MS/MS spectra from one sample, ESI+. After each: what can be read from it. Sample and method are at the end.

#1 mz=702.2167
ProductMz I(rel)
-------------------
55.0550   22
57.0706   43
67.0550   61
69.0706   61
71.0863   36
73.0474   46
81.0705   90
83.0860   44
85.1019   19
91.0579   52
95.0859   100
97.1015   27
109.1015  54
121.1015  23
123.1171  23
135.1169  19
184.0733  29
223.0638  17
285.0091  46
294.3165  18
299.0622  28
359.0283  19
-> Reads as siloxane background ion. A better scan would help confirm this. Confidence 0.93. RT = 22.5 min

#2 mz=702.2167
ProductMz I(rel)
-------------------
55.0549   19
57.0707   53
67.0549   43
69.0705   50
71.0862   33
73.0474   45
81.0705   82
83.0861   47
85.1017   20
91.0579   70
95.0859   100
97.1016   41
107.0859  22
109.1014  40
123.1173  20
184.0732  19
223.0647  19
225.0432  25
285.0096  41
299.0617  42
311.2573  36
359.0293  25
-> Reads as siloxane background ion. A better scan would help confirm this. Confidence 0.93. RT = 22.6 min

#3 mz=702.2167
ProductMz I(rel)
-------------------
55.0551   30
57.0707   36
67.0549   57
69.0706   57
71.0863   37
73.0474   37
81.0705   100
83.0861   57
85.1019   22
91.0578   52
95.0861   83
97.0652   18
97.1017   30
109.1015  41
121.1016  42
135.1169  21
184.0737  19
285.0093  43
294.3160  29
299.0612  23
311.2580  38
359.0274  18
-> Reads as siloxane background ion. A better scan would help confirm this. Confidence 0.93. RT = 22.6 min

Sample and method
Sample origin: Caenorhabditis elegans
MS platform: Q Exactive HF
Preparation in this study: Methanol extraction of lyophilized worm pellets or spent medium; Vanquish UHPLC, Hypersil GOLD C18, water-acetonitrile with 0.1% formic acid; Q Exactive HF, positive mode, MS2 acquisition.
Sample metadata: genotype: wild type (N2); method: MS2 acquisition: prm; material: spent medium (exo-metabolome)
Dataset: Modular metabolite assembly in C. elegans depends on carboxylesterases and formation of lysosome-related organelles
